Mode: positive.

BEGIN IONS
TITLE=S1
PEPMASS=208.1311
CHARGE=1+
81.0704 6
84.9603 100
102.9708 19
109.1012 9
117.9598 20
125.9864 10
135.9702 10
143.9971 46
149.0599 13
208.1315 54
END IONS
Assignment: By mass alone: 109.1012 C8H13+, 81.0704 C6H9+. No formula scored well. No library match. Observed at 381 s.

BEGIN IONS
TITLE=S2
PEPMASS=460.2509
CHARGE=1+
70.0659 9 C4H8N+
86.0969 36 C5H12N+
116.0710 7 C5H10NO2+
156.1135 11 C7H14N3O+
158.0927 8 C6H12N3O2+
175.1188 47 C6H15N4O2+
271.1757 6
288.2030 100 C12H26N5O3+
289.2069 7
460.2502 18 C18H34N7O7+ precursor
END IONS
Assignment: C18H34N7O7+; most likely C18H33N7O7 as [M+H]+. No structure assigned. Likely class: Polypeptides. Observed at 180 s.

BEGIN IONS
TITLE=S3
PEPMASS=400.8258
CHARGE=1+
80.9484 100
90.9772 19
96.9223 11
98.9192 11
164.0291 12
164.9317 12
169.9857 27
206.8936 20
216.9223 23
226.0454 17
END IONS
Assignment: Reads as inorganic or metal-containing ion. Observed at 17 s.

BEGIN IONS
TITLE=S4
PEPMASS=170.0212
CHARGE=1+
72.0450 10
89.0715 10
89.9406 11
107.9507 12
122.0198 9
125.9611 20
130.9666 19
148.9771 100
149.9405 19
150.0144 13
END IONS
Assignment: Reads as inorganic or metal-containing ion. Observed at 118 s.

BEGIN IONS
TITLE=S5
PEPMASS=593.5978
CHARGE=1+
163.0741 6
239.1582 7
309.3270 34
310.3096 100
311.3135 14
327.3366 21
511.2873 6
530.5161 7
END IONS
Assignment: C38H77N2O2+; most likely C38H76N2O2 as [M+H]+. No structure assigned. Observed at 580 s.

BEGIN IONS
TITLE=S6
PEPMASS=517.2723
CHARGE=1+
70.0658 13 C4H8N+
86.0970 56 C5H12N+
156.1130 10 C7H14N3O+
158.0927 14 C6H12N3O2+
175.1190 50 C6H15N4O2+
230.0779 10 C8H12N3O5+
271.1758 9
288.2029 100 C12H26N5O3+
289.2063 7
517.2719 30 C20H37N8O8+ precursor
END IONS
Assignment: C20H37N8O8+; most likely C20H36N8O8 as [M+H]+. No structure assigned. Observed at 180 s.

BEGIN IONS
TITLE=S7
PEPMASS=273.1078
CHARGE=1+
82.9456 4
84.0814 6 C5H10N+
85.0290 3
123.0556 34 C6H7N2O+
128.0708 11 C6H10NO2+
141.0659 100 C6H9N2O2+
142.0695 3
154.0472 5
208.0607 3
273.1071 7 C11H17N2O6+ precursor
END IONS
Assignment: C11H17N2O6+; most likely C11H16N2O6 as [M+H]+. No structure assigned. Observed at 23 s.

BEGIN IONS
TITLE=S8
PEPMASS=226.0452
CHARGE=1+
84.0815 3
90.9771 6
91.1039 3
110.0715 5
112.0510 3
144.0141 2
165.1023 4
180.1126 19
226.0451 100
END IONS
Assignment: By mass alone: 112.0510 C4H6N3O+. No formula scored well. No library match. Observed at 19 s.

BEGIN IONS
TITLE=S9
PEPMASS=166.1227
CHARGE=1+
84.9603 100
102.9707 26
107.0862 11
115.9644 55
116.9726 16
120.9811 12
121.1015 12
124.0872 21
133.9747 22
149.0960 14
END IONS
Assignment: Tentative composition C10H16NO+. Much of the strong signal is not assigned to this ion. Observed at 425 s.

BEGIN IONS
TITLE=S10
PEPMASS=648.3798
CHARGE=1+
69.0341 12 C4H5O+
83.0498 7 C5H7O+
87.0446 33 C4H7O2+
89.0602 100 C4H9O2+
99.0443 30 C5H7O2+
111.0444 16 C6H7O2+
125.0599 6 C7H9O2+
133.0859 48 C6H13O3+
155.0706 16 C8H11O3+
177.1116 8 C8H17O4+
END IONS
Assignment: C28H58NO15+; most likely C28H54O15 as [M+NH4]+. No structure assigned. Observed at 181 s.

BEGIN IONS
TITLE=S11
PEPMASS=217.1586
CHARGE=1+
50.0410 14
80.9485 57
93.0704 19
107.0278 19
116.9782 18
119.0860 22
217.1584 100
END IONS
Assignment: C15H21O+; most likely C15H20O as [M+H]+. No structure assigned. Observed at 331 s.

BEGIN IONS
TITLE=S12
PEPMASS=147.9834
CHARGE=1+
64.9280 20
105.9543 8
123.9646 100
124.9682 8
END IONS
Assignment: Reads as inorganic or metal-containing ion. Observed at 703 s.

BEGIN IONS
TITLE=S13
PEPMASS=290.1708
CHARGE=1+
57.0725 5
86.0971 34 C5H12N+
134.1416 8
173.1284 100 C8H17N2O2+
201.1221 12
204.2605 8
211.0591 8
END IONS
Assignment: C12H24N3O5+; most likely C12H23N3O5 as [M+H]+. No structure assigned. Observed at 169 s.

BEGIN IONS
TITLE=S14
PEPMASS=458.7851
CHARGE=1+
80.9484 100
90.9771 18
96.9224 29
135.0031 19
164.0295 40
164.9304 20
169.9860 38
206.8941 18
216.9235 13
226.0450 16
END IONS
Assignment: Reads as inorganic or metal-containing ion. Observed at 17 s.

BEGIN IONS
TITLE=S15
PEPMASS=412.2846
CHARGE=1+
76.0400 71 C2H6NO2+
158.0816 41 C7H12NO3+
185.1321 26 C14H17+
199.1479 27 C15H19+
209.1321 65 C16H17+
213.1636 37 C16H21+
227.1429 27 C16H19O+
319.2431 71 C24H31+ (C2H7NO3 lost)
337.2527 91 C24H33O+ (C2H5NO2 lost)
412.2839 100 C26H38NO3+ precursor
END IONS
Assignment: C26H38NO3+; most likely C26H41NO5 as [M+H-2H2O]+. No structure assigned. Likely class: Steroids and steroid derivatives. Observed at 269 s.

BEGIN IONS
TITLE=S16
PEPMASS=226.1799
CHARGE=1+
81.0704 28 C6H9+
83.0861 25 C6H11+
90.9770 50
91.0546 15 C7H7+
95.0859 25 C7H11+
107.0859 23 C8H11+
163.1480 39 C12H19+ (CH5NO2 lost)
180.1747 77 C12H22N+ (CH2O2 lost)
181.1587 16 C12H21O+ (CH3NO lost)
226.1798 100 C13H24NO2+ precursor
END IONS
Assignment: Tentative composition C13H24NO2+. Observed at 311 s.

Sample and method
Source: Rattus norvegicus
Mass spectrometer: Q Exactive
Strain: Sprague Dawley
Method: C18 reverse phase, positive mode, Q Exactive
Treatment: prebiotic diet (GOS and polydextrose)
Sleep: sleep deprivation
Latitude and longitude as deposited: 42.06 N, 87.67 W
Material: blood plasma
Time: time point 4
Extract: methanol-water methanol-water (4:1)
Dataset: ONR Primary - Stool and Plasma
MassIVE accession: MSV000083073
